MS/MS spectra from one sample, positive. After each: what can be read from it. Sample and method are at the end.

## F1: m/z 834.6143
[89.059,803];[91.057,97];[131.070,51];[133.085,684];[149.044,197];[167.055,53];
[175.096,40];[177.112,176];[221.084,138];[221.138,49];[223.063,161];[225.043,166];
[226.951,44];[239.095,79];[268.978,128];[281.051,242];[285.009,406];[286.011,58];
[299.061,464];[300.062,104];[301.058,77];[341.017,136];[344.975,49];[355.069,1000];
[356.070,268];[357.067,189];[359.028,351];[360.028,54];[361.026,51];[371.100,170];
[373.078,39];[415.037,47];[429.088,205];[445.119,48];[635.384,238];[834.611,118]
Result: Low-mass fragments fit 149.044 C5H9O5+, 131.070 C6H11O3+, 89.059 C4H9O2+. No formula scored well. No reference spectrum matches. RT = 739 s

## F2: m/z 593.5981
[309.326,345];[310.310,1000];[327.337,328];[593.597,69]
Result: Likely CCCCCCCCCCCCCCCCCC(=O)NCCNC(=O)CCCCCCCCCCCCCCCCC or a close isomer (C38H76N2O2, [M+H]+). Likely class: Fatty Acyls. RT = 721 s.
Structure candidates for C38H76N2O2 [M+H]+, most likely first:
  0.75 CCCCCCCCCCCCCCCCCC(=O)NCCNC(=O)CCCCCCCCCCCCCCCCC
  0.25 none of these
Peak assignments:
  593.597: C38H77N2O2+ (precursor)
  327.337: C20H43N2O+
  310.310: C20H40NO+
  309.326: C20H41N2+

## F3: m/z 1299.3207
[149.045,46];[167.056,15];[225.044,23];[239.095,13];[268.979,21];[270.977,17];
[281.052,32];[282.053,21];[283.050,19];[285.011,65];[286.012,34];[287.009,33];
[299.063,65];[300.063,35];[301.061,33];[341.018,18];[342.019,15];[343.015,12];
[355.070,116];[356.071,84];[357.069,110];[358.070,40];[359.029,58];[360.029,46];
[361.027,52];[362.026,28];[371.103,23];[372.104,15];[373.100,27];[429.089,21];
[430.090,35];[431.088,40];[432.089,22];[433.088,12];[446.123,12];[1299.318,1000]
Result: Low-mass fragments fit 167.056 C6H7N4O2+, 149.045 C6H5N4O+. No formula scored well. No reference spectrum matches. RT = 723 s

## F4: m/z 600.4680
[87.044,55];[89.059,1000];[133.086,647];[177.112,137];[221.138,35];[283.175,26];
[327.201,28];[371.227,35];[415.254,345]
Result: Likely Polidocanol, CCCCCCCCCCCCOCCOCCOCCOCCOCCOCCOCCOCCOCCO or a close isomer (C30H62O10, [M+NH4]+). Likely class: Organooxygen compounds. RT = 734 s.
Structure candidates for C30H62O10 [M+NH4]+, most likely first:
  0.86 Polidocanol, CCCCCCCCCCCCOCCOCCOCCOCCOCCOCCOCCOCCOCCO
  0.14 none of these
Peak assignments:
  415.254: C18H39O10+ (C12H27N lost)
  177.112: C8H17O4+
  89.059: C4H9O2+
  87.044: C4H7O2+

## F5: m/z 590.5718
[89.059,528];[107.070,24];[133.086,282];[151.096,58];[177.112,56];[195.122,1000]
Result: Low-mass fragments fit 151.096 C6H15O4+, 89.059 C4H9O2+. No formula scored well. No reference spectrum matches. RT = 717 s

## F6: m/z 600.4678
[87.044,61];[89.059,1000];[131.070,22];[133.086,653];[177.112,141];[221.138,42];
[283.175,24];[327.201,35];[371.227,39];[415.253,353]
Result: Likely Polidocanol, CCCCCCCCCCCCOCCOCCOCCOCCOCCOCCOCCOCCOCCO or a close isomer (C30H62O10, [M+NH4]+). RT = 709 s.
Structure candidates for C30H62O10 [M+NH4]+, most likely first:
  0.86 Polidocanol, CCCCCCCCCCCCOCCOCCOCCOCCOCCOCCOCCOCCOCCO
  0.14 none of these
Peak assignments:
  415.253: C18H39O10+ (C12H27N lost)
  221.138: C10H21O5+
  177.112: C8H17O4+
  89.059: C4H9O2+
  87.044: C4H7O2+

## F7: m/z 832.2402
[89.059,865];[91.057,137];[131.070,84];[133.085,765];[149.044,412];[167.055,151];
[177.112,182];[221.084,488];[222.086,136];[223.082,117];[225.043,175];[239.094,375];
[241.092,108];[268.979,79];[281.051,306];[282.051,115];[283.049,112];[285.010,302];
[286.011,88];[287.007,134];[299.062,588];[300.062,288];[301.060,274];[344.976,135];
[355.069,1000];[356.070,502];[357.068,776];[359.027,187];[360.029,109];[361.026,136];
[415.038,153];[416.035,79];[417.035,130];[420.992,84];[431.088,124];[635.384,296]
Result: Low-mass fragments fit 149.044 C5H9O5+, 131.070 C6H11O3+, 89.059 C4H9O2+. No formula scored well. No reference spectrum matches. RT = 727 s

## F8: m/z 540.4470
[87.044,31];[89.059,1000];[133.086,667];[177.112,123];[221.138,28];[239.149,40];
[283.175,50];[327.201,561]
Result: [M+NH4]+ of C28H58O8; a weak lead is CCCCCCCCCCCCCCOCCOCCOCCOCCOCCOCCOCCO or something close to it. RT = 729 s.
Structure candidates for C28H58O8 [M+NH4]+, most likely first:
  0.61 CCCCCCCCCCCCCCOCCOCCOCCOCCOCCOCCOCCO
  0.39 none of these
Peak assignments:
  327.201: C14H31O8+
  283.175: C12H27O7+

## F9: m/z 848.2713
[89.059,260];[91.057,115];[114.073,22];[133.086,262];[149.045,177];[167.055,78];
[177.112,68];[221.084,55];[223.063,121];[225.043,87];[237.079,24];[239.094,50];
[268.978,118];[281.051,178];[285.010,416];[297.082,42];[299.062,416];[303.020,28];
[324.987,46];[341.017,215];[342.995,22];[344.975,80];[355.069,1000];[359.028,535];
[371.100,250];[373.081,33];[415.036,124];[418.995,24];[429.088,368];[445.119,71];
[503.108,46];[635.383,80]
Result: Low-mass fragments fit 149.045 C5H9O5+, 89.059 C4H9O2+. No formula scored well. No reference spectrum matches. RT = 715 s

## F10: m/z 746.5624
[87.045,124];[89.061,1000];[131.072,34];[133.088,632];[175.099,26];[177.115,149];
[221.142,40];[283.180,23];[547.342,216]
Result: Best ion formula, uncertain: C37H80NO13+. RT = 727 s

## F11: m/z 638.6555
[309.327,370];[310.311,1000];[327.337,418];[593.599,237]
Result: Formula candidates: C40H84N3O2+ (score 0.22, explains 84%). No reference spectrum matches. RT = 716 s

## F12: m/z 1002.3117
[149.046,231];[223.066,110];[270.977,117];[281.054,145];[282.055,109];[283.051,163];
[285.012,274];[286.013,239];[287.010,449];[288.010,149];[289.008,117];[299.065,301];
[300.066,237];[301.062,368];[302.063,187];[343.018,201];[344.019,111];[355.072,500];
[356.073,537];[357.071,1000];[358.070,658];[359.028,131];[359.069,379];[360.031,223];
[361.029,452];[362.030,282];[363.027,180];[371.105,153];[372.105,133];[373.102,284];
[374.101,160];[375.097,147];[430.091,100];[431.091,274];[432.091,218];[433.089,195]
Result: Low-mass fragments fit 149.046 C6H5N4O+. No formula scored well. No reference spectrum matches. RT = 718 s

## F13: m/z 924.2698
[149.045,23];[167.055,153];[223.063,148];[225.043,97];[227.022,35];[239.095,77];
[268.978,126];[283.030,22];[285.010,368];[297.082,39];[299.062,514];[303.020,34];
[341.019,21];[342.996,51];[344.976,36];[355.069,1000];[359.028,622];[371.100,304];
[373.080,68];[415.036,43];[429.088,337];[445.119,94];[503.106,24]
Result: Reads as siloxane background ion. RT = 731 s

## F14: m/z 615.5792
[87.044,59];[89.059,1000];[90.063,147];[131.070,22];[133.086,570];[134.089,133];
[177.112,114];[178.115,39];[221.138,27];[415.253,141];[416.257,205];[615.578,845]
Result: Likely CCCCCCCCCCCCCCCCCC(=O)NCCNC(=O)CCCCCCCCCCCCCCCCC or a close isomer (C38H76N2O2, [M+Na]+). Likely class: Fatty Acyls. This ion alone may not settle the call. RT = 710 s.
Peak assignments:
  615.578: C38H76N2NaO2+ (precursor)
  87.044: C4H7O2+

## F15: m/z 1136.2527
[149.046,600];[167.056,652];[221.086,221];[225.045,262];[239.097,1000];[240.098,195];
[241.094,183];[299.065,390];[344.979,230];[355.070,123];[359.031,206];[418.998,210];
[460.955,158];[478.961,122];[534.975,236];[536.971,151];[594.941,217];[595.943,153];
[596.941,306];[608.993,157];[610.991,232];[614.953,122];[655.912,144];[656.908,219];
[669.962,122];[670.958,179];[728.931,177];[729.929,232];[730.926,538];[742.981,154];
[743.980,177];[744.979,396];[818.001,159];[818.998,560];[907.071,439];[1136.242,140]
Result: Low-mass fragments fit 167.056 C6H7N4O2+, 149.046 C6H5N4O+. No formula scored well. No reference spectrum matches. RT = 725 s

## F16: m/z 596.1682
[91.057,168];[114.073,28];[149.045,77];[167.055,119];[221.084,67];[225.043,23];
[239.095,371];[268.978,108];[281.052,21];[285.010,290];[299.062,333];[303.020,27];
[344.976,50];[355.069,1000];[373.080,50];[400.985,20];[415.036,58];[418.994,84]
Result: Reads as siloxane background ion. RT = 708 s

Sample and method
Mass spectrometer: Orbitrap ID-X
Preparation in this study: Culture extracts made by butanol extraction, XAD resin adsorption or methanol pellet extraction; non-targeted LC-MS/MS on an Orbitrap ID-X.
Run type: standard
Method: Orbitrap ID-X LC-MS/MS
Dataset: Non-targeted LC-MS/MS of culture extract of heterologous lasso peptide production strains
